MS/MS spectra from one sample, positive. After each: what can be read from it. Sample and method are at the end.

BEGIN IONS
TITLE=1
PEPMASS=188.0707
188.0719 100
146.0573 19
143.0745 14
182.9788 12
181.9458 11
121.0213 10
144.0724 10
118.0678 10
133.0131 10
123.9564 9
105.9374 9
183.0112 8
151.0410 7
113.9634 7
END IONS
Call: Composition C11H10NO2+; not identified further. This scan alone may not settle the call. Retention 100 s.

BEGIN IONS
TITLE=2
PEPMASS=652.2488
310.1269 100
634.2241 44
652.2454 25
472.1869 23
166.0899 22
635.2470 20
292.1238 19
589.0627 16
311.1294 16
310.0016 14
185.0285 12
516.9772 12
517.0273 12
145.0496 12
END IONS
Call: Tentative composition C27H42NO17+. This scan alone may not settle the call. Retention 115 s.

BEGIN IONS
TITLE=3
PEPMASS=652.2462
310.1293 100 C15H20NO6+
634.2361 75 C27H40NO16+ (H2O lost)
652.2428 39 C27H42NO17+ precursor
264.1202 24
292.1190 23 C15H18NO5+
311.1329 19
616.2228 13 C27H38NO15+ (2 H2O lost)
472.1822 12 C21H30NO11+
472.1376 12 C24H24O10+•
635.2310 12
236.1336 9
144.0797 8
337.0975 8 C9H21O13+
325.1344 7
END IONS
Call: Tentative composition C27H42NO17+. Retention 123 s.

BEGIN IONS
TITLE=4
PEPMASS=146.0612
146.0605 100 C9H8NO+ precursor
118.0654 55 C8H8N+ (CO lost)
124.0362 7
101.9867 6
131.0006 6
122.0199 4
86.0983 4
END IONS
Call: Tentative composition C9H8NO+. This scan alone may not settle the call. Retention 132 s.

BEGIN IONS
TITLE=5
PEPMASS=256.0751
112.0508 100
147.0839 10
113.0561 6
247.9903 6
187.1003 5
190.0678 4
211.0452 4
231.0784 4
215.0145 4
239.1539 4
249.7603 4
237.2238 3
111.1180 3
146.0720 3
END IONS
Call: Small ions: 112.0508 C4H6N3O+. Tentative formulas, best first: C10H14N3O3S+ (score 0.27, explains 39%). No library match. Retention 138 s.

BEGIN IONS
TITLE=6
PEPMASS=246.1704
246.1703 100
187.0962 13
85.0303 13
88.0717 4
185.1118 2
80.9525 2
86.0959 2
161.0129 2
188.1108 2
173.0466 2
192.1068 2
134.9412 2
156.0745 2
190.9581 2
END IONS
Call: Tentative composition C12H24NO4+. Retention 160 s.

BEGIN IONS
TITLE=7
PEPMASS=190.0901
190.0912 100 C8H16NO2S+ precursor
173.0641 27 C8H13O2S+ (NH3 lost)
101.0424 14 C5H9S+ (C3H7NO2 lost)
86.0976 12 C5H12N+
103.0382 7
104.9997 4
164.9650 4
144.9826 4
160.9716 3
144.0866 3
173.0281 3
174.0604 3
174.1829 3
118.0111 3
END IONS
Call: C8H16NO2S+; most likely C8H15NO2S as [M+H]+. No structure assigned. The call may need more than this one scan. Retention 171 s.
Chance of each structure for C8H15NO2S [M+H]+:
  2-(2-methylpropyl)-1,3-thiazolidine-4-carboxylic acid, CC(C)CC1NC(C(=O)O)CS1 47%
  2-butan-2-yl-1,3-thiazolidine-4-carboxylic acid, CCC(C)C1NC(C(=O)O)CS1 3%
  not listed 50%

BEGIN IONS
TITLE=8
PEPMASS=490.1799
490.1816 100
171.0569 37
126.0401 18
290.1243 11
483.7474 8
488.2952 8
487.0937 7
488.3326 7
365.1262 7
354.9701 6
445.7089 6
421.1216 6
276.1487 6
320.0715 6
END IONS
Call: Formula: undetermined. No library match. Retention 177 s.

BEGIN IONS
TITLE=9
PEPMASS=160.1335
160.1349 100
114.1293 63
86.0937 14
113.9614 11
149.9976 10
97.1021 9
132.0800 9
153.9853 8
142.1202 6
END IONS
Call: Composition C8H18NO2+; not identified further. This scan alone may not settle the call. Retention 190 s.

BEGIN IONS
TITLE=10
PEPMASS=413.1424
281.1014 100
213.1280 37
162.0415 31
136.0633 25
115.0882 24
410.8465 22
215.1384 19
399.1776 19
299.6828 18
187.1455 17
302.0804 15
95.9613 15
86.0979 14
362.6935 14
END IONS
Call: Likely N6-Threonylcarbamoyladenosine, CC(O)C(NC(=O)Nc1ncnc2c1ncn2C1OC(CO)C(O)C1O)C(=O)O or a close isomer (C15H20N6O8, [M+H]+). Retention 195 s.

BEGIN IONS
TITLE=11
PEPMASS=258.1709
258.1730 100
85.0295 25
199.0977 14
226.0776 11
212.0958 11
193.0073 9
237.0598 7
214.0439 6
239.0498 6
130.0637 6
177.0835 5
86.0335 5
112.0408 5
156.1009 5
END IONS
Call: Mass differences fit C3H9N to 199.0977. Small ions: 85.0295 C4H5O2+. Formula: undetermined. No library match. Retention 200 s.

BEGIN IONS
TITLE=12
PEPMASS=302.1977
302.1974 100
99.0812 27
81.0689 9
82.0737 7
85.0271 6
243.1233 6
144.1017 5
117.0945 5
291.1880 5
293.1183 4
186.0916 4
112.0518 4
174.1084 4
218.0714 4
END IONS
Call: Tentative composition C15H28NO5+. This scan alone may not settle the call. Retention 210 s.

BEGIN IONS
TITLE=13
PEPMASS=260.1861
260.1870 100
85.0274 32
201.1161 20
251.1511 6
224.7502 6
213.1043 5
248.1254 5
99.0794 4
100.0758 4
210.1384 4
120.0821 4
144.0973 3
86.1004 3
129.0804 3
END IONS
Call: Composition C13H26NO4+; not identified further. Retention 213 s.

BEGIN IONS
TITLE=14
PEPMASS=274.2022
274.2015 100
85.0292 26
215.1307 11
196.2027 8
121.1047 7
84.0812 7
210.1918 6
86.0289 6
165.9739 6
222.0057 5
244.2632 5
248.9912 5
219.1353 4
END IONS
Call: Tentative composition C14H28NO4+. Retention 260 s.

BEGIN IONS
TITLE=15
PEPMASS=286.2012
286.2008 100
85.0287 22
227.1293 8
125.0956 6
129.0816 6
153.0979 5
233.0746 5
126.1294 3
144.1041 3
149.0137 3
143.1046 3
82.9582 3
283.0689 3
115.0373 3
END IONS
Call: Composition C15H28NO4+; not identified further. Retention 273 s.

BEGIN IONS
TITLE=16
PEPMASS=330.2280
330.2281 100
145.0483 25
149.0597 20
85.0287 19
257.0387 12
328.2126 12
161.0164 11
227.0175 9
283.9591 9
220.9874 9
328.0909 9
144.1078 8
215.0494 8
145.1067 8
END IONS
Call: Tentative composition C17H32NO5+. Retention 276 s.

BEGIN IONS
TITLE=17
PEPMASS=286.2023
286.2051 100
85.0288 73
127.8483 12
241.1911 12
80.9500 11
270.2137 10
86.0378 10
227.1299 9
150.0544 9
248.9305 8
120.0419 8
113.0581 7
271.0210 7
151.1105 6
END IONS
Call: Mass differences fit C3H9N to 227.1299. Small ions: 85.0288 C4H5O2+. Tentative formulas, best first: C15H28NO4+ (score 0.08, explains 26%). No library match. Retention 288 s.

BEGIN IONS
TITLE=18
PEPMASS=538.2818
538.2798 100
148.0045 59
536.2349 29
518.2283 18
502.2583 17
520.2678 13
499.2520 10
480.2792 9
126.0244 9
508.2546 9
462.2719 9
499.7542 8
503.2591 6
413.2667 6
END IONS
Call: Composition C26H45NNaO7S+; not identified further. This scan alone may not settle the call. Retention 305 s.

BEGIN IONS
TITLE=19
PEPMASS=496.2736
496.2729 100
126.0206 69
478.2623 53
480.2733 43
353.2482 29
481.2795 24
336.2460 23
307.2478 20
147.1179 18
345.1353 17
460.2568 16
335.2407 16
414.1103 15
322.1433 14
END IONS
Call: Tentative composition C26H42NO6S+. Retention 313 s.

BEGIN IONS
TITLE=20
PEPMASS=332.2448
332.2446 100 C17H34NO5+ precursor
85.0290 39 C4H5O2+
149.0594 24 C9H9O2+
145.0535 8
255.1608 5 C14H23O4+ (C3H11NO lost)
321.6595 4
283.7604 4
195.0715 4
103.0417 4
269.0221 3
111.1196 3
116.0625 3
193.0532 3
261.1855 3 C17H25O2+ (H9NO3 lost)
END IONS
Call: Tentative composition C17H34NO5+. This scan alone may not settle the call. Retention 314 s.

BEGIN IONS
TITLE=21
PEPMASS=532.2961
478.2614 100
496.2747 73 C26H42NO6S+ (2 H2O lost)
126.0217 55 C2H8NO3S+
514.2845 51 C26H44NO7S+ (H2O lost)
479.2755 31
480.2822 22
148.0031 20
460.2522 19 C26H38NO4S+ (H8O4 lost)
411.2561 19 C23H39O4S+
335.2310 18
514.2172 14
225.1636 14 C17H21+
497.2929 13
208.0627 12
END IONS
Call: Tentative composition C26H46NO8S+. Retention 314 s.
Chance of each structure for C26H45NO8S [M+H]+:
  CCC12CCC(O)CC1C(O)C(O)C1C3CCC(C(C)CCC(=O)NCCS(=O)(=O)O)C3C(O)CC12 19%
  CC(CCC(=O)NCCS(=O)(=O)O)C1CCC2C3C(O)CC4C(O)C(O)CCC4(C)C3CC(O)C12C 14%
  CC(CCC(=O)NCCS(=O)(=O)O)C1CCC2(O)C3C(O)CC4CC(O)CC(O)C4(C)C3CCC12C 7%
  CC(CCC(=O)NCCS(=O)(=O)O)C1CCC2C3C(O)C(O)C4CC(O)CCC4(C)C3CC(O)C12C (in silico) 4%
  not listed 56%

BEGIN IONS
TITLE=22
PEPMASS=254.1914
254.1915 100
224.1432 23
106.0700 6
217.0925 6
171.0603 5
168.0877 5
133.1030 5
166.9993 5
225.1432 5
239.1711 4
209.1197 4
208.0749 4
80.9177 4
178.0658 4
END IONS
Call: Composition C18H24N+; not identified further. This scan alone may not settle the call. Retention 317 s.

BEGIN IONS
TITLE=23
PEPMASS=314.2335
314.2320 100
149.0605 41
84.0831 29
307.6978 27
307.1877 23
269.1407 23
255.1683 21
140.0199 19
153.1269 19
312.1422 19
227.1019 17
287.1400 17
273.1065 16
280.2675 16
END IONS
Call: Tentative composition C17H32NO4+. This scan alone may not settle the call. Much of the strong signal is not assigned to this ion. Retention 327 s.

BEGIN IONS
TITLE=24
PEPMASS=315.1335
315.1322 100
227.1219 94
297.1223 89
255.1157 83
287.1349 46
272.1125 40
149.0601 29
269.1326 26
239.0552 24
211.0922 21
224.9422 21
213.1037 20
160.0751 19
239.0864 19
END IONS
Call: Mass differences fit H2O to 297.1223. Formula: undetermined. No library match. Retention 331 s.

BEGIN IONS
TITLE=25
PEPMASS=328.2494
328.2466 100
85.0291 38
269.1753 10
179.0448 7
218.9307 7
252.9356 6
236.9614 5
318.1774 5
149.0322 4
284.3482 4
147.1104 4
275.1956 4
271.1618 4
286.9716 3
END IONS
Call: Mass differences fit C3H9N to 269.1753. Small ions: 85.0291 C4H5O2+. Tentative formulas, best first: C18H34NO4+ (score 0.10, explains 28%). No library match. Retention 365 s.

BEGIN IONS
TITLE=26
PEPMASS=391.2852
373.2737 100 C24H37O3+ (H2O lost)
355.2636 76 C24H35O2+ (2 H2O lost)
391.2847 63 C24H39O4+ precursor
356.2677 19
337.2529 16 C24H33O+ (3 H2O lost)
374.2775 16
159.1177 10 C12H15+
161.1331 10 C12H17+
195.1375 6
173.1331 5 C13H17+
105.0742 5
199.1505 5
119.0865 5 C9H11+
145.1001 5
END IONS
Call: [M+H-H2O]+ of C24H40O5; a weak lead is cholic acid, CC(CCC(=O)O)C1CCC2C3C(O)CC4CC(O)CCC4(C)C3CC(O)C12C or something close to it. Class: Steroids and steroid derivatives. Retention 373 s.
Chance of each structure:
  3beta-Hydroxy-11-oxo-5beta-cholan-24-oic Acid, CC(CCC(=O)O)C1CCC2C3CCC4CC(O)CCC4(C)C3C(=O)CC12C as [M+H]+ 6%
  cholic acid, CC(CCC(=O)O)C1CCC2C3C(O)CC4CC(O)CCC4(C)C3CC(O)C12C as [M+H-H2O]+ 4%
  3a,7k-chenodeoxy-cholic-acid, CC(CCC(=O)O)C1CCC2C3C(=O)CC4CC(O)CCC4(C)C3CCC12C as [M+H]+ 4%
  not listed 86%

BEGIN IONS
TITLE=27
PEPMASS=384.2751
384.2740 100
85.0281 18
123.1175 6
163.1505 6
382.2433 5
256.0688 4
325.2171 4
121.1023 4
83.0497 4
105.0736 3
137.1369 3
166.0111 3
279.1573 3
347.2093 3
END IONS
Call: Tentative composition C21H38NO5+. Retention 373 s.

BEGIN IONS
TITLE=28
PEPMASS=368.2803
368.2803 100 C21H38NO4+ precursor
85.0291 15 C4H5O2+
144.1042 3
189.1660 2
309.2048 1
81.0723 1
123.1165 1 C9H15+
107.0859 1 C8H11+
207.1770 1
83.0875 1
109.1016 1 C8H13+
163.1469 1
165.1669 1
157.0492 1
END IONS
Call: Composition C21H38NO4+; not identified further. This scan alone may not settle the call. Retention 414 s.

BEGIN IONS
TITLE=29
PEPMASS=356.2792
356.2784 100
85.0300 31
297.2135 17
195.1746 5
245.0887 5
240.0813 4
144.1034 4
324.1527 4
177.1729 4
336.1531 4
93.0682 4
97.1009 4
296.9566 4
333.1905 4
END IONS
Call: Small ions: 144.1034 C7H14NO2+, 97.1009 C7H13+. Formula: undetermined. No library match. Retention 416 s.

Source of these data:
Source: Mus musculus
Instrument: maXis
Treatment: Streptococcus with PIC
Material: placenta
Study: CalTech murine model autism study
Keywords: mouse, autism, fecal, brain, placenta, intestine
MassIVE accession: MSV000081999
